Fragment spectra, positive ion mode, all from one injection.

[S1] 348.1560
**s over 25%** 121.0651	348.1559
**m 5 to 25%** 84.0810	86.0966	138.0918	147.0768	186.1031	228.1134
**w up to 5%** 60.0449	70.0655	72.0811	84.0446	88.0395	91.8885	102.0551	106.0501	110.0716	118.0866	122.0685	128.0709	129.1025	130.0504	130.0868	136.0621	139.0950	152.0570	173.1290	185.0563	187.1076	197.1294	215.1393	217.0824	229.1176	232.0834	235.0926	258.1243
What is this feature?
Losses from the precursor: C6H10O5 to 186.1031. Ranked ion formulas (unconfirmed): C17H22N3O5+, score 0.72. If right, neutral C17H21N3O5, [M+H]+. If C17H22N3O5+: fragment formulas: 258.1243 C14H16N3O2+, 228.1134 C13H14N3O+, 217.0824 C8H13N2O5+, 197.1294 C10H17N2O2+, 186.1031 C11H12N3+, 185.0563 C7H9N2O4+, 173.1290 C8H17N2O2+, 147.0768 C5H11N2O3+, 138.0918 C8H12NO+, 130.0868 C6H12NO2+, 130.0504 C5H8NO3+, 129.1025 C6H13N2O+, 121.0651 C8H9O+, 118.0866 C5H12NO2+, 110.0716 C5H8N3+, 106.0501 C3H8NO3+, 102.0551 C4H8NO2+, 88.0395 C3H6NO2+, 86.0966 C5H12N+, 84.0810 C5H10N+, 84.0446 C4H6NO+, 72.0811 C4H10N+, 70.0655 C4H8N+, 60.0449 C2H6NO+. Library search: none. RT = 0.4 min

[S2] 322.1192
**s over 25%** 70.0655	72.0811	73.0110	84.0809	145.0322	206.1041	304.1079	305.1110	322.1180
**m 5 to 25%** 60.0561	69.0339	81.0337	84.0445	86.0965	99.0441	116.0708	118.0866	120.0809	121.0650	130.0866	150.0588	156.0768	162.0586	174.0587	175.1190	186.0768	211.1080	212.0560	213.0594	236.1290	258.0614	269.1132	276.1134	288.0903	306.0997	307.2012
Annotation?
Best ion formula, uncertain: C18H16N3O3+. RT = 0.4 min

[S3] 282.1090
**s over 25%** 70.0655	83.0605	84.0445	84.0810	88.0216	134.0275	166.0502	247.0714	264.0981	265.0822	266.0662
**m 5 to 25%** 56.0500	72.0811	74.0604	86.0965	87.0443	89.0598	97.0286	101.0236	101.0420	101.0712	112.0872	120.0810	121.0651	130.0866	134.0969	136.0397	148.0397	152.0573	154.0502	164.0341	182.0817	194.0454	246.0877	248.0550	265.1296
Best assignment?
Likely formula C12H15N3O5 ([M+H]+, ion C12H16N3O5+). RT = 0.4 min.
Peak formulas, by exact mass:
- 265.0822 = C12H13N2O5+
- 264.0981 = C12H14N3O4+
- 247.0714 = C12H11N2O4+
- 246.0877 = C12H12N3O3+
- 194.0454 = C9H8NO4+
- 182.0817 = C9H12NO3+
- 166.0502 = C8H8NO3+
- 164.0341 = C8H6NO3+
- 154.0502 = C7H8NO3+
- 148.0397 = C8H6NO2+
- 136.0397 = C7H6NO2+
- 134.0969 = C9H12N+
- 130.0866 = C6H12NO2+
- 121.0651 = C8H9O+
- 120.0810 = C8H10N+
- 112.0872 = C5H10N3+
- 101.0712 = C4H9N2O+
- 101.0236 = C4H5O3+
- 97.0286 = C5H5O2+
- 89.0598 = C4H9O2+
- 87.0443 = C4H7O2+
- 86.0965 = C5H12N+
- 84.0810 = C5H10N+
- 84.0445 = C4H6NO+
- 83.0605 = C4H7N2+
- 74.0604 = C3H8NO+
- 72.0811 = C4H10N+
- 70.0655 = C4H8N+
- 56.0500 = C3H6N+
Ranked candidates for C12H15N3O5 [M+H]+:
- N2-gamma-Glutamyl-p-hydrazinobenzoic acid, NC(CCC(=O)NNc1ccc(C(=O)O)cc1)C(=O)O: 0.32
- Anthglutin, NC(CCC(=O)NNc1ccccc1C(=O)O)C(=O)O: 0.06
- something else: 0.62

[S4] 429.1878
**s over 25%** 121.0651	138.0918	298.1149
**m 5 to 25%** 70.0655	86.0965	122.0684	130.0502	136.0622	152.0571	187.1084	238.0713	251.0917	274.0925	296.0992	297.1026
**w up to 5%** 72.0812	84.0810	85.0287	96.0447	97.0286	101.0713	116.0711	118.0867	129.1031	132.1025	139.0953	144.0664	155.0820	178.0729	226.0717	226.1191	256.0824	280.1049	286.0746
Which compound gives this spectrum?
By mass alone: 138.0918 C8H12NO+, 136.0622 C5H6N5+, 130.0502 C5H8NO3+, 121.0651 C8H9O+, 86.0965 C5H12N+, 70.0655 C4H8N+. Possible markers: 136.0622 (protonated adenine). Formula: undetermined. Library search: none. RT = 0.4 min

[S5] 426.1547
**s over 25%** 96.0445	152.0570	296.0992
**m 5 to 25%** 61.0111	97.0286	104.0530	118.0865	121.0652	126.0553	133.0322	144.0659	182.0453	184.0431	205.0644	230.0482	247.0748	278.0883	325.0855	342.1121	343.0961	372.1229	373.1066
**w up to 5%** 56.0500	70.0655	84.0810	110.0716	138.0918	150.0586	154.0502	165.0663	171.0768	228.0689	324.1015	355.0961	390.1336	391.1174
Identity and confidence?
Likely formula C15H27N3O9S ([M+H]+, ion C15H28N3O9S+). This scan alone may not settle the call. RT = 0.4 min.
Peak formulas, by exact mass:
- 390.1336 = C15H24N3O7S+
- 373.1066 = C15H21N2O7S+
- 372.1229 = C15H22N3O6S+
- 355.0961 = C15H19N2O6S+
- 343.0961 = C14H19N2O6S+
- 342.1121 = C14H20N3O5S+
- 325.0855 = C14H17N2O5S+
- 296.0992 = C10H18NO9+
- 278.0883 = C10H16NO8+
- 247.0748 = C9H15N2O4S+
- 230.0482 = C9H12NO4S+
- 184.0431 = C8H10NO2S+
- 182.0453 = C8H8NO4+
- 165.0663 = C8H9N2O2+
- 144.0659 = C6H10NO3+
- 138.0918 = C8H12NO+
- 133.0322 = C5H9O2S+
- 126.0553 = C6H8NO2+
- 121.0652 = C8H9O+
- 118.0865 = C5H12NO2+
- 110.0716 = C5H8N3+
- 104.0530 = C4H10NS+
- 97.0286 = C5H5O2+
- 96.0445 = C5H6NO+
- 70.0655 = C4H8N+
- 61.0111 = C2H5S+
- 56.0500 = C3H6N+

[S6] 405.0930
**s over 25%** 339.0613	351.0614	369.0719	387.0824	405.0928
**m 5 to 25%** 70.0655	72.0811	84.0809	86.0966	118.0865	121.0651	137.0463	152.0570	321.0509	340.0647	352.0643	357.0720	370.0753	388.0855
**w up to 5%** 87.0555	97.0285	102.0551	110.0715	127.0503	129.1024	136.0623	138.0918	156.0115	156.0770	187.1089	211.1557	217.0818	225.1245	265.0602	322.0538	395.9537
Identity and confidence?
Losses from the precursor: H2O to 387.0824, 2 H2O to 369.0719, 3 H2O to 351.0614. By mass alone: 137.0463 C5H5N4O+, 121.0651 C8H9O+, 118.0865 C5H12NO2+, 86.0966 C5H12N+, 84.0809 C5H10N+, 72.0811 C4H10N+, 70.0655 C4H8N+. Ranked ion formulas (unconfirmed): C12H18N6O8P+, score 0.10. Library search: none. RT = 0.4 min

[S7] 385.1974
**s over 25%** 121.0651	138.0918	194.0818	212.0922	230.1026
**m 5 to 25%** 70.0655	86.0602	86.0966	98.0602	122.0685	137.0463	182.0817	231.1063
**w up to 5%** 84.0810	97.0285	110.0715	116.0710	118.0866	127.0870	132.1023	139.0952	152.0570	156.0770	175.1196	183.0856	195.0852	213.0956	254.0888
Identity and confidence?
Best ion formula, uncertain: C18H29N2O7+. RT = 0.4 min.
Peak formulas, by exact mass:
- 230.1026 = C10H16NO5+
- 212.0922 = C10H14NO4+
- 194.0818 = C10H12NO3+
- 182.0817 = C9H12NO3+
- 138.0918 = C8H12NO+
- 121.0651 = C8H9O+
- 98.0602 = C5H8NO+
- 86.0966 = C5H12N+
- 86.0602 = C4H8NO+
- 84.0810 = C5H10N+
- 70.0655 = C4H8N+
Ranked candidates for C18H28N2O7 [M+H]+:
- NCCc1ccc(OC(=O)CCCNCC(=O)C(O)C(O)C(O)CO)cc1 (in silico): 0.09
- O=C(CCCNCC1(O)OC(CO)C(O)C1O)NCCc1ccc(O)cc1 (in silico): 0.03
- something else: 0.88

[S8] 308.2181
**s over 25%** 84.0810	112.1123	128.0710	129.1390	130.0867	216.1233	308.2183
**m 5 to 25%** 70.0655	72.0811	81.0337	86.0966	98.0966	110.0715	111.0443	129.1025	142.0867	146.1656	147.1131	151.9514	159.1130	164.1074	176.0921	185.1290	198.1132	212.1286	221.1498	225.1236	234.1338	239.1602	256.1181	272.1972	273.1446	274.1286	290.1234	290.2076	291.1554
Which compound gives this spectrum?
Losses from the precursor: 2 H2O to 272.1972. By mass alone: 159.1130 C7H15N2O2+, 147.1131 C6H15N2O2+, 146.1656 C7H20N3+, 142.0867 C7H12NO2+, 130.0867 C6H12NO2+, 129.1390 C7H17N2+, 129.1025 C6H13N2O+, 128.0710 C6H10NO2+, 112.1123 C7H14N+, 98.0966 C6H12N+, 86.0966 C5H12N+, 84.0810 C5H10N+, 81.0337 C5H5O+, 72.0811 C4H10N+, 70.0655 C4H8N+. Possible markers: 84.0810 (lysine or pipecolate immonium). Formula: undetermined. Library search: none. RT = 0.2 min

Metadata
Organism: Homo sapiens
Mass spectrometer: Q Exactive
Preparation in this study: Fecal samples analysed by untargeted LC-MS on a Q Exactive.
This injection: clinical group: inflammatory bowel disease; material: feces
Data set: IBD Stool Samples Metabolomics
